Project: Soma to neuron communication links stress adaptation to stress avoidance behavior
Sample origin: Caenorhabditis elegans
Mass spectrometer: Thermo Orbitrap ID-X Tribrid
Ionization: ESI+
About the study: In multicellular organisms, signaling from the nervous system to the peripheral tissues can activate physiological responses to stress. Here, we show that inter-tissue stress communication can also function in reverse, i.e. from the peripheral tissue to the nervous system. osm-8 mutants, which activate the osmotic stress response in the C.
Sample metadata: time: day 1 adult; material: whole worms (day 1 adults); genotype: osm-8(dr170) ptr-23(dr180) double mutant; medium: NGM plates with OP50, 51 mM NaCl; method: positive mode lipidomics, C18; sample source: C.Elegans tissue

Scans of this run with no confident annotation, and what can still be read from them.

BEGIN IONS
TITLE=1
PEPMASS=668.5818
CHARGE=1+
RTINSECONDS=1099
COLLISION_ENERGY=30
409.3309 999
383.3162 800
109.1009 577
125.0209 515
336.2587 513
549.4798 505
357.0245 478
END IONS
Best ion formula, uncertain: C40H78NO6+. A better scan would help confirm this.

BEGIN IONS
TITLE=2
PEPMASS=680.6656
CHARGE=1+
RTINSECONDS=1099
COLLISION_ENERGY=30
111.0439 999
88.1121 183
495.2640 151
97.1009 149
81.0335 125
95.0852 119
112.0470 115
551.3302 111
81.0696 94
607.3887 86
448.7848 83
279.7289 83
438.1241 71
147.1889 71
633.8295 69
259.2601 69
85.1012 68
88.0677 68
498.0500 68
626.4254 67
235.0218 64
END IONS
Fragments with one fitting formula: 111.0439 C6H7O2+, 97.1009 C7H13+, 95.0852 C7H11+, 88.1121 C5H14N+, 85.1012 C6H13+, 81.0696 C6H9+, 81.0335 C5H5O+. Ranked ion formulas (unconfirmed): C42H86N3O3+ (45% of fragment height). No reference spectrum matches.

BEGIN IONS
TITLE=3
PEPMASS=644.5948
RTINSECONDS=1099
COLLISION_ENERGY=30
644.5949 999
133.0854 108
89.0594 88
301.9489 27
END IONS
Tentatively the lipid Cer 40:1;O2 (C40H79NO3, [M+Na]+). A better scan would help confirm this.

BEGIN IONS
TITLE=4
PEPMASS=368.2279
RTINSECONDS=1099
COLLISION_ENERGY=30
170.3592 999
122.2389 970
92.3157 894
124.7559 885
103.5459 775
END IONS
Best ion formula, uncertain: C16H34NO8+. Another ion of the same compound would help confirm this. Much of the strong signal is not assigned to this ion.

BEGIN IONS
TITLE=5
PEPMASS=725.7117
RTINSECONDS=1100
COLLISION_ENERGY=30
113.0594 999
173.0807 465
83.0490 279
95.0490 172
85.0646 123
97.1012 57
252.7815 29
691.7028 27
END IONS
Fragments with one fitting formula: 173.0807 C8H13O4+, 113.0594 C6H9O2+, 97.1012 C7H13+, 95.0490 C6H7O+, 85.0646 C5H9O+, 83.0490 C5H7O+. Ranked ion formulas (unconfirmed): C45H93N2O4+ (91% of fragment height). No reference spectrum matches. The spectrum may be mixed.

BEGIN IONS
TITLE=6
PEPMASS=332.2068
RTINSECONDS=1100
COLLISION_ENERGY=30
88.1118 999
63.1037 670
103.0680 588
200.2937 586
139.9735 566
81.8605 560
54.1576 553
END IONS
Best ion formula, uncertain: C16H30NO6+. Another ion of the same compound would help confirm this. Much of the strong signal is not assigned to this ion.

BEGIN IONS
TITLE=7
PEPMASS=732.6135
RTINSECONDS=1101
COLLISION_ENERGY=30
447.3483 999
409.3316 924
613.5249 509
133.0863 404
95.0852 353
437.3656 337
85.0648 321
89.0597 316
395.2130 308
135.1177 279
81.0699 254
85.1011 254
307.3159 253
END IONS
Best ion formula, uncertain: C45H82NO6+.
Fragment ions: 81.0699 = C6H9+; 85.0648 = C5H9O+; 85.1011 = C6H13+; 95.0852 = C7H11+; 409.3316 = C25H45O4+

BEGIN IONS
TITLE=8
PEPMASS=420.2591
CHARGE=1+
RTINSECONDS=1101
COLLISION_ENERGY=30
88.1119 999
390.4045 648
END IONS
Best ion formula, uncertain: C20H38NO8+. A better scan would help confirm this.
Fragment ions: 88.1119 = C5H14N+

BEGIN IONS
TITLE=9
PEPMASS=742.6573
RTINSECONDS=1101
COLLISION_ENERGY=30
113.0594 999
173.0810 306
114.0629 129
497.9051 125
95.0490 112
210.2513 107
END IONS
Fragments with one fitting formula: 173.0810 C8H13O4+, 113.0594 C6H9O2+, 95.0490 C6H7O+. Ranked ion formulas (unconfirmed): C44H88NO7+ (64% of fragment height). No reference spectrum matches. The spectrum may be mixed.

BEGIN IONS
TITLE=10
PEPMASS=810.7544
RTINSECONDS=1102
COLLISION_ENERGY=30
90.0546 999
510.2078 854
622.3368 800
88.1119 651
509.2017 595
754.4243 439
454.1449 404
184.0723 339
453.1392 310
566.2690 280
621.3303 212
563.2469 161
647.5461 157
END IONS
Fragments with one fitting formula: 90.0546 C3H8NO2+, 88.1119 C5H14N+. No confident formula. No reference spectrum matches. The spectrum may be mixed.

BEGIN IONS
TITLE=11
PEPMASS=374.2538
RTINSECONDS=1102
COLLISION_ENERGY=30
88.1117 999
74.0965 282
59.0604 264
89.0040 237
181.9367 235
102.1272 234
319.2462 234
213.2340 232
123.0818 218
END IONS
Best ion formula, uncertain: C19H36NO6+. A better scan would help confirm this.
Fragment ions: 74.0965 = C4H12N+; 88.1117 = C5H14N+; 102.1272 = C6H16N+

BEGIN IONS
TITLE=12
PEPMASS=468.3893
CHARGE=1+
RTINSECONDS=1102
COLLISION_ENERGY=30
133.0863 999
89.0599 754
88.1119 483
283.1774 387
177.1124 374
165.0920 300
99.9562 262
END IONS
Best ion formula, uncertain: C24H54NO7+.

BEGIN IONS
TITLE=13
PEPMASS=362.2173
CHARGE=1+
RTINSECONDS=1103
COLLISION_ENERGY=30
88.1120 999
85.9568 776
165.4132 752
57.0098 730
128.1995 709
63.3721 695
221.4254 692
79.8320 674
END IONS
Best ion formula, uncertain: C17H32NO7+. A better scan would help confirm this. Much of the strong signal is not assigned to this ion.

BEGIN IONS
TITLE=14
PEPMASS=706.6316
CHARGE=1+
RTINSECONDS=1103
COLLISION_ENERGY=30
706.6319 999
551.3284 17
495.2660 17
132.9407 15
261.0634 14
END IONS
Composition C42H85NNaO5+; not identified further. Another ion of the same compound would help confirm this.

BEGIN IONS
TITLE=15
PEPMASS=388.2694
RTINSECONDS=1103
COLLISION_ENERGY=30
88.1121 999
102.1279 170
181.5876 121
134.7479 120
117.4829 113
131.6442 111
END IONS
Best ion formula, uncertain: C20H38NO6+. A better scan would help confirm this. The spectrum may be mixed.
Fragment ions: 88.1121 = C5H14N+; 102.1279 = C6H16N+

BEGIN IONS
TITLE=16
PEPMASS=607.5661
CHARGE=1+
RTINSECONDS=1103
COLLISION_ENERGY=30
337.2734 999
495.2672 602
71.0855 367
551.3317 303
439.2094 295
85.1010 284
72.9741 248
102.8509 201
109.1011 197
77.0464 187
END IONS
Best ion formula, uncertain: C39H75O4+.
Fragment ions: 71.0855 = C5H11+; 85.1010 = C6H13+; 109.1011 = C8H13+; 337.2734 = C21H37O3+

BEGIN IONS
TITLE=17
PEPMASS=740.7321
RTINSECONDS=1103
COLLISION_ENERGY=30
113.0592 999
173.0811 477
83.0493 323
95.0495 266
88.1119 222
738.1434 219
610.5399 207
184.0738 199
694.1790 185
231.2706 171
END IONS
Fragments with one fitting formula: 113.0592 C6H9O2+, 88.1119 C5H14N+, 83.0493 C5H7O+. No confident formula. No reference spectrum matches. The spectrum may be mixed.

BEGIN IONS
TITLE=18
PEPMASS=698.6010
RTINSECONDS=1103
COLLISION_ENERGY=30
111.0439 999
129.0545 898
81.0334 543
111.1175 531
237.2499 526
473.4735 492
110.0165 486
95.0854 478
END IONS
C42H81O7+; most likely C42H80O7 as [M+H]+. No structure assigned. What was isolated is the M+1 isotope of that ion.

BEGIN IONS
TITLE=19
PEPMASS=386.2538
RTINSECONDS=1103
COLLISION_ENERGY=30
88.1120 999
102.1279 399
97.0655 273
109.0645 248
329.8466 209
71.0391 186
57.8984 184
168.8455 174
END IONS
Best ion formula, uncertain: C20H36NO6+. A better scan would help confirm this. The spectrum may be mixed.
Fragment ions: 88.1120 = C5H14N+; 97.0655 = C6H9O+; 102.1279 = C6H16N+; 109.0645 = C7H9O+
